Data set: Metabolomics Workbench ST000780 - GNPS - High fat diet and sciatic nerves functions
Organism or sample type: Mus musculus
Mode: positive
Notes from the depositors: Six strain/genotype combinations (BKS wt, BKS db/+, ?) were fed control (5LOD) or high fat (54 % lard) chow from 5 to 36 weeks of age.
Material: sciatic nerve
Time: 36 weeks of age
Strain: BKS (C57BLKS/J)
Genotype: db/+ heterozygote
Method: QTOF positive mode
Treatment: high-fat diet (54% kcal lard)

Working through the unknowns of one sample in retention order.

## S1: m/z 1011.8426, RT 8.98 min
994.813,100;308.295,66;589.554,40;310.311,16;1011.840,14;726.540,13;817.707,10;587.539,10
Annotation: Ion C59H116N2O8P+, likely [M+NH4]+ of C59H112NO8P; structure open. (p = 0.75).
Fragment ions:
  m/z 308.295 C20H38NO+
  m/z 310.311 C20H40NO+
  m/z 726.540 C41H77NO7P+
  m/z 1011.840 precursor
Candidates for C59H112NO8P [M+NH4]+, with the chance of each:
  0.27 CCCCCC=CCC=CCCCCCCCC(=O)OC(COCCCCCCCCCCCCCCCCCC)COP(=O)(O)OCCNC(=O)CCCCCCCC=CCCCCCCCC
  0.73 none of these

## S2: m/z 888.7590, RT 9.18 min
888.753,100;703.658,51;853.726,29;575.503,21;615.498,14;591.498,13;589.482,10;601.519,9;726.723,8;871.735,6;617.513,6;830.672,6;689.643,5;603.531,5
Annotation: Losses from the precursor: NH3 to 871.735, H2O + NH3 to 853.726. No formula scored well. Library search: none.

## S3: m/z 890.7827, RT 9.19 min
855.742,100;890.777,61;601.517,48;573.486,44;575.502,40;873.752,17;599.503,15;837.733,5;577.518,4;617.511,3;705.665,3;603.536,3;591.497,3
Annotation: Ion formula probably C55H104NO7+.
Fragment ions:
  m/z 573.486 C37H65O4+
  m/z 575.502 C37H67O4+
  m/z 577.518 C37H69O4+
  m/z 601.517 C39H69O4+
  m/z 837.733 C55H97O5+ loss of 2 H2O + NH3
  m/z 855.742 C55H99O6+ loss of H2O + NH3
  m/z 873.752 C55H101O7+ loss of NH3
  m/z 890.777 precursor

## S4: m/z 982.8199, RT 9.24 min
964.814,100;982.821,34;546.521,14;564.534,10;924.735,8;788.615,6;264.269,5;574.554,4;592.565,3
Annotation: Ion C58H112NO10+, likely [M+H]+ of C58H111NO10; structure open. Likely class: Sphingolipids. (p = 0.87).
Fragment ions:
  m/z 264.269 C18H34N+
  m/z 546.521 C36H68NO2+
  m/z 564.534 C36H70NO3+
  m/z 574.554 C38H72NO2+
  m/z 964.814 C58H110NO9+ loss of H2O
  m/z 982.821 precursor
Candidates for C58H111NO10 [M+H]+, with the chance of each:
  0.21 CCCCCCCCCCCCCC=CC(O)C(COC1OC(CO)C(O)C(O)C1OC(=O)CCCCCCCCCCCCCCC)NC(=O)C(O)CCCCCCCCCCCCCCCC
  0.79 none of these

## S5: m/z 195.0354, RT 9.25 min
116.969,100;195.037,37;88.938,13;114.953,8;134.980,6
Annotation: Reads as inorganic or metal-containing ion. (p = 0.80)

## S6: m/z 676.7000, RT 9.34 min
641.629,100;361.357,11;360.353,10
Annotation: Reads as inorganic or metal-containing ion. (p = 0.80)

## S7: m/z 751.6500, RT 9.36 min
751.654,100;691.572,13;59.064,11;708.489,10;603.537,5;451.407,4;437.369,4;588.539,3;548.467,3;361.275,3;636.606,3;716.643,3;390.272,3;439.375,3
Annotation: Ion formula probably C45H87N2O6+. This ion alone may not settle the call. (p = 0.71).
Fragment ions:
  m/z 361.275 C23H37O3+
  m/z 439.375 C27H51O4+
  m/z 548.467 C34H62NO4+
  m/z 588.539 C38H70NO3+
  m/z 603.537 C39H71O4+
  m/z 751.654 precursor

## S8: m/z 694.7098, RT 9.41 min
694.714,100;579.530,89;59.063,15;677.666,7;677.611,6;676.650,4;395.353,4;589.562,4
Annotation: Reads as inorganic or metal-containing ion. (p = 0.80)

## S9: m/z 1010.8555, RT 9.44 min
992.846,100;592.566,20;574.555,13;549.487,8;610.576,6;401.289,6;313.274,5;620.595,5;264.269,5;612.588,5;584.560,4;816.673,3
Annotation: [M+H]+ of C60H115NO10; a weak lead is CCCCCCCCCCCC=CC(O)C(COC1OC(CO)C(O)C(O)C1OC(=O)CCCCCCCCCCCCCCC)NC(=O)C(O)CCCCCCCCCCCCCCCCCCCC or something close to it. Likely class: Sphingolipids. (p = 0.53).
Fragment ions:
  m/z 264.269 C18H34N+
  m/z 313.274 C19H37O3+
  m/z 401.289 C22H41O6+
  m/z 574.555 C38H72NO2+
  m/z 592.566 C38H74NO3+
  m/z 610.576 C38H76NO4+
  m/z 612.588 C38H78NO4+
  m/z 620.595 C40H78NO3+
  m/z 992.846 C60H114NO9+ loss of H2O
Candidates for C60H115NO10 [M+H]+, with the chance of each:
  0.27 CCCCCCCCCCCCCC=CC(O)C(COC1OC(CO)C(O)C(O)C1OC(=O)CCCCCCCCCCCCCCC)NC(=O)C(O)CCCCCCCCCCCCCCCCCC
  0.03 CCCCCCCCCCCC=CC(O)C(COC1OC(CO)C(O)C(O)C1OC(=O)CCCCCCCCCCCCCCC)NC(=O)C(O)CCCCCCCCCCCCCCCCCCCC
  0.70 none of these

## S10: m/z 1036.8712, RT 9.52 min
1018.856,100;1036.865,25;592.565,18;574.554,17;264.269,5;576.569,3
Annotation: Ion C62H118NO10+, likely [M+H]+ of C62H117NO10; structure open.

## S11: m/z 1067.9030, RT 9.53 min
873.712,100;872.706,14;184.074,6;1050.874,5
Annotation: Ion formula probably C63H124N2O8P+.
Fragment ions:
  m/z 184.074 C5H15NO4P+
  m/z 872.706 C50H99NO8P+
  m/z 873.712 C49H98N2O8P+

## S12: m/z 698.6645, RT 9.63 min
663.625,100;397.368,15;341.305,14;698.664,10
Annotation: Ion formula probably C43H88NO5+.
Fragment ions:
  m/z 341.305 C21H41O3+
  m/z 397.368 C25H49O3+
  m/z 663.625 C43H83O4+ loss of H2O + NH3
  m/z 698.664 precursor

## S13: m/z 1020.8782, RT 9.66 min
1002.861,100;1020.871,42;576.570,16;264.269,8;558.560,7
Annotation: Ion formula probably C62H118NO9+. This ion alone may not settle the call.

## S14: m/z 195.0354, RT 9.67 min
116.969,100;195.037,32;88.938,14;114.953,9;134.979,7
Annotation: Reads as inorganic or metal-containing ion. (p = 0.80)

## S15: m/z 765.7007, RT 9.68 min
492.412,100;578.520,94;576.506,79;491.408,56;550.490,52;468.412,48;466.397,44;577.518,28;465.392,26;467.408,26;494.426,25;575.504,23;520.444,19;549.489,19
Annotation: Ion formula probably C47H93N2O5+. This ion alone may not settle the call.
